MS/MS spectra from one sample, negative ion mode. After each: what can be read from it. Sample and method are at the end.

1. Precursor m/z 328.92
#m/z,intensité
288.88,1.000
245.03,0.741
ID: Reads as inorganic or metal-containing ion. This scan alone may not settle the call. Estimated probability 0.78. The spectrum may be mixed. It comes off at 6.5 min.

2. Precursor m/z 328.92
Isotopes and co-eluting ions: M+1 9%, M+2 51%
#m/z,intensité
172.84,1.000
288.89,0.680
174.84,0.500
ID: Reads as inorganic or metal-containing ion. This scan alone may not settle the call. Estimated probability 0.78. It comes off at 6.5 min.

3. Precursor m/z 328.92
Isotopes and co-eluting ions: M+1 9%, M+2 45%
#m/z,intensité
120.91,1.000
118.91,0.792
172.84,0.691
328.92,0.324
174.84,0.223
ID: Reads as inorganic or metal-containing ion. This scan alone may not settle the call. Estimated probability 0.78. It comes off at 6.6 min.

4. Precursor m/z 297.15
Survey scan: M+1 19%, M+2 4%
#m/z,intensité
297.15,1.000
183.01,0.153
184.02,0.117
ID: Ion C16H25O3S-, likely [M-H]- of C16H26O3S; structure open. This scan alone may not settle the call. Estimated probability 0.85. It comes off at 6.6 min.

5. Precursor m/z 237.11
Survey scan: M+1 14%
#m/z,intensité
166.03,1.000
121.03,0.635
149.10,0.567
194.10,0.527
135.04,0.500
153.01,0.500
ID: Tentatively 3-hexyl-2-hydroxy-5-methoxycyclohexa-2,5-diene-1,4-dione, CCCCCCC1=C(O)C(=O)C=C(OC)C1=O (C13H18O4, [M-H]-). This scan alone may not settle the call. Estimated probability 0.54. It comes off at 6.7 min.
Chance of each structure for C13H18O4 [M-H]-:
0.54 3-hexyl-2-hydroxy-5-methoxycyclohexa-2,5-diene-1,4-dione, CCCCCCC1=C(O)C(=O)C=C(OC)C1=O
0.03 Xylariaopyrone A, CCCCCCC(=O)c1cc(OC)cc(=O)o1
0.43 something else

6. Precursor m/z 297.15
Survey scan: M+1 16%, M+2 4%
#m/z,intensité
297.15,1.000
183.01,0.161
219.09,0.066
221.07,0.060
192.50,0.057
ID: Composition C16H25O3S-; not identified further. This scan alone may not settle the call. It comes off at 6.7 min.

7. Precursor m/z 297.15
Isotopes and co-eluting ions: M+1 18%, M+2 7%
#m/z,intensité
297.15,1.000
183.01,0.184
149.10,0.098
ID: Ion C16H25O3S-, likely [M-H]- of C16H26O3S; structure open. This scan alone may not settle the call. Estimated probability 0.93. It comes off at 6.7 min.
Chance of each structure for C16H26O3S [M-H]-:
0.17 4-decan-3-ylbenzenesulfonic acid, CCCCCCCC(CC)c1ccc(S(=O)(=O)O)cc1
0.06 4-decan-2-ylbenzenesulfonic acid, CCCCCCCCC(C)c1ccc(S(=O)(=O)O)cc1
0.04 4-decylbenzenesulfonic acid, CCCCCCCCCCc1ccc(S(=O)(=O)O)cc1
0.04 4-decan-5-ylbenzenesulfonic acid, CCCCCC(CCCC)c1ccc(S(=O)(=O)O)cc1
0.03 C10-LAS, CCCCCCC(CCC)c1ccc(S(=O)(=O)O)cc1
0.66 something else

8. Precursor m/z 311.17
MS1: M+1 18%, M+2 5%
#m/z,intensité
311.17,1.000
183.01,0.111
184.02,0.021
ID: Ion C17H27O3S-, likely [M-H]- of C17H28O3S; structure open. Class: Benzene and substituted derivatives. This scan alone may not settle the call. Estimated probability 0.93. It comes off at 6.9 min.
Chance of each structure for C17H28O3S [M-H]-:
0.12 4-undecan-3-ylbenzenesulfonic acid, CCCCCCCCC(CC)c1ccc(S(=O)(=O)O)cc1
0.10 4-undecan-6-ylbenzenesulfonic acid, CCCCCC(CCCCC)c1ccc(S(=O)(=O)O)cc1
0.06 C11-LAS, CCCCCCC(CCCC)c1ccc(S(=O)(=O)O)cc1
0.06 4-undecan-2-ylbenzenesulfonic acid, CCCCCCCCCC(C)c1ccc(S(=O)(=O)O)cc1
0.66 something else

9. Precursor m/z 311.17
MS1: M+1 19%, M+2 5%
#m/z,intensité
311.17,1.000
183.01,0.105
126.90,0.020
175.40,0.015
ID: Ion C17H27O3S-, likely [M-H]- of C17H28O3S; structure open. This scan alone may not settle the call. Estimated probability 0.89. It comes off at 7.0 min.
Chance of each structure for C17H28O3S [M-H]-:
0.47 4-undecylbenzenesulfonic acid, CCCCCCCCCCCc1ccc(S(=O)(=O)O)cc1
0.06 4-undecan-3-ylbenzenesulfonic acid, CCCCCCCCC(CC)c1ccc(S(=O)(=O)O)cc1
0.04 C11-LAS, CCCCCCC(CCCC)c1ccc(S(=O)(=O)O)cc1
0.43 something else

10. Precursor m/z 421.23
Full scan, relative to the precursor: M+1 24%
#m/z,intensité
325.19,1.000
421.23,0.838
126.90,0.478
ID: Ion formula probably C20H37O7S-. This scan alone may not settle the call. It comes off at 7.2 min.

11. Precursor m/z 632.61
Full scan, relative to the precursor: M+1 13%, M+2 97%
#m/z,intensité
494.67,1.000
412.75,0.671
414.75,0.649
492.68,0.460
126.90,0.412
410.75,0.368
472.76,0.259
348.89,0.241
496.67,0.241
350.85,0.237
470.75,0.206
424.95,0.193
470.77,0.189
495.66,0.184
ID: Reads as inorganic or metal-containing ion. This scan alone may not settle the call. Estimated probability 0.78. It comes off at 7.5 min.

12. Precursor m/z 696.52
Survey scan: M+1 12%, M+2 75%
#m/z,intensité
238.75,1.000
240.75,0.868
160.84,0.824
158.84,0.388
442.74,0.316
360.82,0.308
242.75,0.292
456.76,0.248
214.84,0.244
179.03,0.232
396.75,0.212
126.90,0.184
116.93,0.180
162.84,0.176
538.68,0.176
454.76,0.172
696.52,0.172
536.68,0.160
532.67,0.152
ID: Reads as inorganic or metal-containing ion. This scan alone may not settle the call. Estimated probability 0.78. It comes off at 7.6 min.

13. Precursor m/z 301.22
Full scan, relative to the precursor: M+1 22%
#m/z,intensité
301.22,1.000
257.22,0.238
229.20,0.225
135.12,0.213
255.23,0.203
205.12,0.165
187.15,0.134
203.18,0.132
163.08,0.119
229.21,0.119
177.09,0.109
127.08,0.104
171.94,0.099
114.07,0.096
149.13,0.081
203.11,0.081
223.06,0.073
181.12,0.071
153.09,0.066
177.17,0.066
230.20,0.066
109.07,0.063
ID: Composition C20H29O2-; not identified further. This scan alone may not settle the call. It comes off at 7.9 min.

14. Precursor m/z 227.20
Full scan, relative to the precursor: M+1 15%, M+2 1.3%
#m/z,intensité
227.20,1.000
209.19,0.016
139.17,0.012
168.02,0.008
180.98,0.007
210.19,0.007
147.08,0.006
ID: Composition C14H27O2-; not identified further. This scan alone may not settle the call. It comes off at 8.0 min.

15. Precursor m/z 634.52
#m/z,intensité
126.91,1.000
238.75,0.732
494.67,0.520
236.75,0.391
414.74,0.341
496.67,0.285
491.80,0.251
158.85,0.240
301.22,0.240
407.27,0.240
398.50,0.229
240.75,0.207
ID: Reads as inorganic or metal-containing ion. This scan alone may not settle the call. Estimated probability 0.78. The spectrum may be mixed. It comes off at 8.0 min.

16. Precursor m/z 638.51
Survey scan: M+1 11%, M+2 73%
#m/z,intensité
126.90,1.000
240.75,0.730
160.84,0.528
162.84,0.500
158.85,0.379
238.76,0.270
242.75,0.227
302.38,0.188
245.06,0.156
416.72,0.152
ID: Reads as inorganic or metal-containing ion. This scan alone may not settle the call. Estimated probability 0.78. It comes off at 8.0 min.

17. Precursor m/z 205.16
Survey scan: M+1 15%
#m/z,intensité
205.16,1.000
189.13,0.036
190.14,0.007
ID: Ion C14H21O-, likely [M-H]- of C14H22O; structure open. This scan alone may not settle the call. Estimated probability 0.78. It comes off at 8.3 min.
Chance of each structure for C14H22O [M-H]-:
0.28 2,6-Di-tert-butylphenol, CC(C)(C)c1cccc(C(C)(C)C)c1O
0.05 2,4-di-tert-Butylphenol, CC(C)(C)c1ccc(O)c(C(C)(C)C)c1
0.67 something else

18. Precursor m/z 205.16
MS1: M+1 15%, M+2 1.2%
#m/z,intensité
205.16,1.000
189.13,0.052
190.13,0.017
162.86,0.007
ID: Ion C14H21O-, likely [M-H]- of C14H22O; structure open. This scan alone may not settle the call. Estimated probability 0.85. It comes off at 8.3 min.
Chance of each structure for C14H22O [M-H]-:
0.39 2,4-di-tert-Butylphenol, CC(C)(C)c1ccc(O)c(C(C)(C)C)c1
0.21 2,6-Di-tert-butylphenol, CC(C)(C)c1cccc(C(C)(C)C)c1O
0.12 2,5-Di-tert-butylphenol, CC(C)(C)c1ccc(C(C)(C)C)c(O)c1
0.08 3,5-Di-tert-butylphenol, CC(C)(C)c1cc(O)cc(C(C)(C)C)c1
0.20 something else

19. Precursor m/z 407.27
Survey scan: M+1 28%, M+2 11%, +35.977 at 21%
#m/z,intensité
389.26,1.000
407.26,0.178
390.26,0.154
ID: Ion formula probably C20H39O8-. This scan alone may not settle the call. Estimated probability 0.80. It comes off at 8.3 min.

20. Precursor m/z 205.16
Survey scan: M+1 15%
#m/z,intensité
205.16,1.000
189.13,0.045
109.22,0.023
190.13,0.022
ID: Composition C14H21O-; not identified further. This scan alone may not settle the call. It comes off at 8.3 min.

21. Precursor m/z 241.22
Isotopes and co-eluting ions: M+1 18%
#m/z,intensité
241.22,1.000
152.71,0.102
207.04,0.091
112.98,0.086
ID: Composition C15H29O2-; not identified further. This scan alone may not settle the call. It comes off at 8.4 min.

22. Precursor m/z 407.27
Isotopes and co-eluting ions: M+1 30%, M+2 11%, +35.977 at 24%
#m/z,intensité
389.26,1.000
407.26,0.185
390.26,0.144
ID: Ion formula probably C20H39O8-. This scan alone may not settle the call. Estimated probability 0.80. It comes off at 8.4 min.

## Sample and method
Organism: Asparagopsis taxiformis
Acquired on: Bruker timsTOF
Time: Summer
Sampling year: 2022
Material: gametophyte thalli
Sample metadata: chromatography: Reversed phase; Phenomenex Kinetex C18 (50 x 2.1mm,1.7um)
Study: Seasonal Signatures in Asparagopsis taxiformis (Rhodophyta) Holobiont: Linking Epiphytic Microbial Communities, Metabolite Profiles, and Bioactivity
